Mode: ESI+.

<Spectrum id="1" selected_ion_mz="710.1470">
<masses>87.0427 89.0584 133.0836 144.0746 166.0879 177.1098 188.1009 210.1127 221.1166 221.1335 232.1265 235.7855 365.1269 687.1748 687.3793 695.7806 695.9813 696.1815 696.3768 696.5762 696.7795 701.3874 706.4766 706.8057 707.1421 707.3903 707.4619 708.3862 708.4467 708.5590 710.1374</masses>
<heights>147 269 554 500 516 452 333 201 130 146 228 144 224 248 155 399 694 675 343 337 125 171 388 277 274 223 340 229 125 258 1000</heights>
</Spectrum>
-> Low-mass fragments fit 89.0584 C4H9O2+, 87.0427 C4H7O2+. Commonly read as 89.0584 (polyethylene glycol unit), though other structures fit. Formula: undetermined. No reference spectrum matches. Eluted at 8.7 min.

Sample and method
Source: Homo sapiens
Mass spectrometer: impact
Sample metadata: extract: methanol-water (1:1); method: C18 reverse phase, positive ESI, Bruker Maxis Impact; material: feces; clinical group: type 1 diabetes
Study: SEED Grants - - Fecal
MassIVE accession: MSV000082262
